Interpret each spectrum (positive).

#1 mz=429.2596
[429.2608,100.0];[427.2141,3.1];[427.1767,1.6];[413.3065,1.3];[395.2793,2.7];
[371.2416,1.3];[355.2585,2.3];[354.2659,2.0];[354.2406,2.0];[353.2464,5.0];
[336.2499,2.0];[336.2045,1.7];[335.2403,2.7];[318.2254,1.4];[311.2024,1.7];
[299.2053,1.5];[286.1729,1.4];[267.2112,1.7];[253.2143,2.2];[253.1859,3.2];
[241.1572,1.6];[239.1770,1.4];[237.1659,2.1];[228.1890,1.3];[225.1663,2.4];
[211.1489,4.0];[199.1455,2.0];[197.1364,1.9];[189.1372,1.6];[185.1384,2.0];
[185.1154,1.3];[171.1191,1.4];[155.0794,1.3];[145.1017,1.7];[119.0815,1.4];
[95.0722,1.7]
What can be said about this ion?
Best ion formula, uncertain: C24H38NaO5+. tR 4.7 min.

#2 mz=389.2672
[371.2597,29.8] [C24H35O3+ (H2O lost)];[354.2492,27.3];[353.2453,98.9];[335.2363,100.0] [C24H31O+ (3 H2O lost)];[327.0752,16.9];
[317.2230,35.4];[311.1979,22.6];[307.2406,20.8] [C23H31+ (CH6O4 lost)];[297.1807,18.5];[271.1673,24.9];
[259.1665,17.3];[253.1607,28.5];[249.1640,18.3];[245.1534,42.2] [C16H21O2+];[243.1372,25.3] [C16H19O2+];
[241.1602,19.0] [C17H21O+];[235.1497,31.2];[227.1423,34.8] [C16H19O+];[225.1652,30.4] [C17H21+];[225.1275,24.1];
[223.1479,17.7];[215.1440,16.8] [C15H19O+];[211.1509,27.5];[209.1332,32.5] [C16H17+];[199.1482,32.8] [C15H19+];
[197.1331,48.2] [C15H17+];[185.1339,26.3] [C14H17+];[183.1160,18.4] [C14H15+];[175.1131,17.8] [C12H15O+];[171.1180,30.2] [C13H15+];
[169.1038,16.8];[159.1178,34.8] [C12H15+];[157.1033,33.5];[145.1040,40.2];[143.0854,22.4] [C11H11+];
[133.1013,23.3] [C10H13+]
Annotation?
[M+H-2H2O]+ of C24H40O6; probably CC(CCC(=O)O)C1CCC2C3C(O)C(O)C4CC(O)CCC4(C)C3CC(O)C12C or a near isomer. Class: Steroids and steroid derivatives. Estimated probability 0.78. tR 4.7 min.
Structure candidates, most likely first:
3beta,7alpha,12alpha-Trihydroxychol-5-en-24-oic Acid, CC(CCC(=O)O)C1CCC2C3C(O)C=C4CC(O)CCC4(C)C3CC(O)C12C as [M+H-H2O]+ (11%)
CC(CCC(=O)O)C1CCC2C3C(O)C(O)C4CC(O)CCC4(C)C3CC(O)C12C as [M+H-2H2O]+ (5%)
CC(CCC(=O)O)C1CCC2C3C(=O)C(O)C4CC(O)CCC4(C)C3CCC12C as [M+H-H2O]+ (4%)
none of these (80%)

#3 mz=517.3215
[502.2347,16.5];[466.2935,7.7];[465.2834,24.9];[464.2804,100.0];[463.2688,9.1];
[462.2693,24.2];[399.3226,9.7];[381.3190,6.5] [C24H45OS+];[340.2648,8.0];[339.2639,23.6];
[338.2545,9.3];[337.2544,21.1];[321.2577,10.0] [C24H33+];[319.2411,7.6] [C24H31+];[243.1725,8.5];
[229.1604,12.9] [C16H21O+];[227.1775,10.6];[227.1445,17.8] [C16H19O+];[225.1664,6.9] [C14H25S+];[215.1810,16.8] [C16H23+];
[213.1643,16.6] [C16H21+];[211.1501,13.5];[209.1342,9.6] [C16H17+];[208.0669,28.2];[203.1453,6.4];
[201.1630,10.9] [C15H21+];[199.1487,10.4] [C15H19+];[187.1489,6.4] [C14H19+];[177.1251,6.3];[175.1450,7.4];
[161.1337,12.5] [C12H17+];[159.1174,7.0] [C12H15+];[149.1317,7.3];[147.1166,10.9] [C11H15+];[145.1018,9.0] [C11H13+];
[126.0230,24.9]
What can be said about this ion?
Likely formula C27H48O7S ([M+H]+, ion C27H49O7S+). This scan alone may not settle the call. Estimated probability 0.82. tR 4.8 min.

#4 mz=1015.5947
[1015.6057,8.2] [precursor];[1000.6118,3.1];[999.5875,5.0];[524.2983,5.1];[523.2914,11.5];
[522.2867,31.6];[522.2114,4.9];[517.3018,5.9];[516.2936,20.3];[516.2291,4.2];
[505.2815,4.3];[504.2578,3.1];[502.3079,5.5];[502.2765,3.0];[501.3049,28.2];
[501.2264,4.0];[500.3005,83.3] [C26H44O9+•];[499.2915,10.0];[498.2822,30.1];[484.2854,6.0];
[483.2974,14.5];[482.2922,48.0];[481.2822,6.4] [C26H41O8+];[480.2740,34.1] [C26H40O8+•];[480.2061,4.3];
[466.2879,8.1];[465.2875,24.7];[464.2816,100.0];[463.2747,12.8];[462.2672,35.4]
What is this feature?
Best ion formula, uncertain: C54H88NaO16+. Another ion of the same compound would help confirm this. Estimated probability 0.61. tR 4.8 min.

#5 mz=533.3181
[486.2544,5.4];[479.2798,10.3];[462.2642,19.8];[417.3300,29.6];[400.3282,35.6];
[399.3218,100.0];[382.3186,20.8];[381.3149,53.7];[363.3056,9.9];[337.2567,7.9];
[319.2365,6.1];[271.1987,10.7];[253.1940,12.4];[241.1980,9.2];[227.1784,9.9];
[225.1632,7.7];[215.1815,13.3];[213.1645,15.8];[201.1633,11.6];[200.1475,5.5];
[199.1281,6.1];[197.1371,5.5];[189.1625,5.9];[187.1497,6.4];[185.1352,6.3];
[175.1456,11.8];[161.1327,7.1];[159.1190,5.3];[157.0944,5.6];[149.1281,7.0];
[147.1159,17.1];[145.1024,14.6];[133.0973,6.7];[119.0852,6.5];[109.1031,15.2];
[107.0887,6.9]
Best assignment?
Low-mass fragments fit 161.1327 C12H17+, 149.1281 C6H17N2O2+, 145.1024 C11H13+, 133.0973 C5H13N2O2+, 119.0852 C9H11+. tR 4.8 min.

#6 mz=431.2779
[431.2755,100.0] [precursor];[429.2353,2.4];[414.2994,10.9];[413.3054,31.6];[395.2906,3.3];
[331.2254,4.1];[319.2330,2.9];[305.2104,5.9];[285.1792,4.8];[255.2105,7.7];
[254.2052,4.2];[253.1887,2.4];[251.1694,2.8];[241.1959,5.9] [C18H25+];[239.1740,3.1];
[228.1880,2.7];[227.1806,8.4] [C17H23+];[215.1803,5.4] [C16H23+];[214.1654,2.1];[213.1650,11.0] [C16H21+];
[199.1479,8.0] [C15H19+];[187.1454,2.6];[185.1327,2.7] [C14H17+];[173.1331,5.6] [C13H17+];[171.1212,4.0];
[161.1389,4.0];[159.1162,8.1] [C12H15+];[157.0996,3.7];[147.1183,6.5];[145.1020,8.1] [C11H13+];
[143.0848,2.4] [C11H11+];[133.1010,3.8] [C10H13+];[131.0869,3.1] [C10H11+];[119.0845,3.1];[107.0823,2.5];
[105.0692,3.5] [C8H9+]
Identity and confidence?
Best ion formula, uncertain: C24H40NaO5+. Estimated probability 0.79. tR 5.0 min.

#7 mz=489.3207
[489.3181,100.0] [precursor];[487.3015,7.3];[472.2935,18.2];[472.2470,4.9];[471.3080,86.2] [C27H44NaO5+ (H2O lost)];
[460.2475,5.3];[453.2594,10.6];[445.3439,14.3];[445.3029,6.9];[445.2585,7.1] [C24H38NaO6+ (C3H8 lost)];
[444.3147,5.4];[443.3108,11.2];[431.2881,8.2];[429.3120,6.7];[428.3084,11.2];
[428.2808,8.1];[427.3177,94.4] [C26H44NaO3+ (CH2O3 lost)];[427.1959,5.2];[425.3023,21.3] [C26H42NaO3+ (CH2O2 + H2O lost)];[421.2191,5.7];
[413.2939,5.7];[337.2541,5.2] [C24H33O+];[261.1059,5.5];[255.1426,5.2];[239.1803,4.9] [C18H23+];
[227.1804,6.4] [C17H23+];[225.1599,4.9];[225.1127,7.3] [C12H17O4+];[197.1278,4.7];[197.0657,7.1];
[189.1379,4.9];[159.1173,7.6] [C12H15+];[130.0720,5.2];[105.0699,7.4] [C8H9+];[100.0715,7.5]
Identity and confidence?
Likely formula C27H46O6 ([M+Na]+, ion C27H46NaO6+). This scan alone may not settle the call. Estimated probability 0.73. tR 5.2 min.

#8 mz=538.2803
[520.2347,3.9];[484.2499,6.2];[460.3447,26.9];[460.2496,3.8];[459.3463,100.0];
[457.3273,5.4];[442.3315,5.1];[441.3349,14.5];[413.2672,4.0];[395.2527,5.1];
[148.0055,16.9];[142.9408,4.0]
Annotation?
Likely formula C26H45NO7S ([M+Na]+, ion C26H45NNaO7S+). Much of the strong signal is not assigned to this ion. tR 5.4 min.

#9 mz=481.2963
[481.3003,27.5] [precursor];[465.2875,18.4];[464.2889,25.0];[463.2888,100.0] [C27H43O4S+ (H2O lost)];[401.3321,30.0];
[384.3239,18.7];[383.3305,84.4] [C27H43O+ (H2O4S lost)];[369.2195,43.5];[366.3220,19.0];[365.3225,95.3] [C24H45S+];
[357.2109,18.7] [C19H33O4S+];[355.1865,55.8];[271.2388,18.6];[257.2308,20.6] [C16H33S+];[255.2105,31.4] [C19H27+];
[231.1762,40.8] [C16H23O+];[215.1797,45.6] [C16H23+];[213.1644,75.1] [C16H21+];[199.1521,53.5] [C12H23S+];[189.1622,27.3];
[185.1338,28.4] [C14H17+];[173.1286,33.2];[171.1187,25.4];[161.1347,37.2];[159.1156,65.2];
[149.1297,19.4];[147.1166,72.0] [C11H15+];[145.1035,51.2];[135.1150,28.0];[133.1028,52.0];
[131.0894,33.9] [C7H15S+];[126.0253,21.5];[121.1005,25.1] [C9H13+];[119.0844,35.1];[107.0856,29.1] [C8H11+];
[105.0717,22.4]
What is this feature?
Likely formula C27H48O7S ([M+H-2H2O]+, ion C27H45O5S+). Class: Steroids and steroid derivatives. This scan alone may not settle the call. Estimated probability 0.73. tR 5.4 min.

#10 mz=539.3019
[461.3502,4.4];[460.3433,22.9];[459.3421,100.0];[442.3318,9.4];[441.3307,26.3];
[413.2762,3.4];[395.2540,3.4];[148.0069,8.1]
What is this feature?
Best ion formula, uncertain: C27H48NaO7S+. This scan alone may not settle the call. tR 5.4 min.

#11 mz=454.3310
[454.3294,19.1] [precursor];[231.1775,3.4];[185.0723,5.9];[184.0744,100.0] [C5H15NO4P+];[155.0115,9.7] [C3H8O5P+];
[140.0680,3.1];[133.1039,3.6];[125.0013,38.0];[124.9701,3.8];[104.1076,84.2] [C5H14NO+]
Which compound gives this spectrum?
Likely the lipid LPC O-14:0 (C22H48NO6P, [M+H]+). Estimated probability 0.78. tR 5.5 min.

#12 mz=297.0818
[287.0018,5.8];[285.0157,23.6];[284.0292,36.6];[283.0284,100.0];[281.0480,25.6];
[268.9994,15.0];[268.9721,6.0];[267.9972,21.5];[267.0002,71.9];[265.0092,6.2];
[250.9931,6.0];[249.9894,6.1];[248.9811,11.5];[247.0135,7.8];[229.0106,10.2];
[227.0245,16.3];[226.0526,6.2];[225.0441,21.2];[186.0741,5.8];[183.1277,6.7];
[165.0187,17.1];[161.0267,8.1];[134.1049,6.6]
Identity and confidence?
Likely siloxane background ion. This scan alone may not settle the call. Estimated probability 0.93. tR 5.7 min.

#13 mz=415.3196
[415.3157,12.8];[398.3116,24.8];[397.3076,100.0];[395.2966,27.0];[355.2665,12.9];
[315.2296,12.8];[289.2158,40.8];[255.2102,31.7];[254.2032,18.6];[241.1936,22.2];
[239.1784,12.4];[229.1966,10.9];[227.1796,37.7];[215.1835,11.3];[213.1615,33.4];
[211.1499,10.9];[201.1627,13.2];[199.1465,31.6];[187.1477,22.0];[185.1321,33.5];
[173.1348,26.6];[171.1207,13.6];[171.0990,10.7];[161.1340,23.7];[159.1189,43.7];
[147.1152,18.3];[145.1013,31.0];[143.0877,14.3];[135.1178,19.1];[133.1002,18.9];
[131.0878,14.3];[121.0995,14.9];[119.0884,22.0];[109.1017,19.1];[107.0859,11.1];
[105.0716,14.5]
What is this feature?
Ion formula C27H43O3+; adduct and structure open. This scan alone may not settle the call. tR 5.7 min.

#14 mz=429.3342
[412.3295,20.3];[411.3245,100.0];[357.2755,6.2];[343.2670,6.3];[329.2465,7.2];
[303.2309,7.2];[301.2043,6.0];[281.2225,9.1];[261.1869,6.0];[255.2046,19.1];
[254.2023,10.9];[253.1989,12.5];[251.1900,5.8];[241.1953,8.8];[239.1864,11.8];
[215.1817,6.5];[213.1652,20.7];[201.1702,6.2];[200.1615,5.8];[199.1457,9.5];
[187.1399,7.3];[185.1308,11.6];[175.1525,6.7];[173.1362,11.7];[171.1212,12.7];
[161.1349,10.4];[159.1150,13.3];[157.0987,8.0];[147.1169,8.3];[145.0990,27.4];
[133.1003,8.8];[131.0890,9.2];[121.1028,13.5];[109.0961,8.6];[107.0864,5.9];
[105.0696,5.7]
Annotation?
Best ion formula, uncertain: C28H45O3+. This scan alone may not settle the call. Much of the strong signal is not assigned to this ion. tR 5.8 min.

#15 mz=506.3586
[506.3525,10.9];[463.1795,4.2];[354.3018,3.1];[185.0780,4.8];[184.0760,100.0] [C12H10NO+];
[152.0403,4.0];[125.0008,24.4] [C2H6O4P+];[105.1109,5.3];[104.1069,68.9] [C5H14NO+];[98.9823,3.9]
What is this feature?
Likely the lipid LPC O-18:2 (C26H52NO6P, [M+H]+). Estimated probability 0.71. tR 5.9 min.

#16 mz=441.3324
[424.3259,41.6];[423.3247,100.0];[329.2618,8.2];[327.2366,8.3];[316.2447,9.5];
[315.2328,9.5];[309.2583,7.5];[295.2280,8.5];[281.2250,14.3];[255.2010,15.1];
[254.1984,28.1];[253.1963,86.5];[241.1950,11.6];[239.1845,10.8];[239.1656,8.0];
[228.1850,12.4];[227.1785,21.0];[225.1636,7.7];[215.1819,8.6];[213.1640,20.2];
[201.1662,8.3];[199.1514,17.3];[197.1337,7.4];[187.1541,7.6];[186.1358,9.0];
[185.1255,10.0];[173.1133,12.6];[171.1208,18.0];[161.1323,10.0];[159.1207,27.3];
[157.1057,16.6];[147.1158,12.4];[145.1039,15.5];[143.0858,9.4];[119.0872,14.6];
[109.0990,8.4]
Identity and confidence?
Best ion formula, uncertain: C29H45O3+. This scan alone may not settle the call. tR 6.0 min.

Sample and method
Source given for the study: animalia
Instrument: maXis
Preparation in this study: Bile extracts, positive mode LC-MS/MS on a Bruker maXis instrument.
Material: bile
Method: positive mode LC-MS/MS, maXis
Data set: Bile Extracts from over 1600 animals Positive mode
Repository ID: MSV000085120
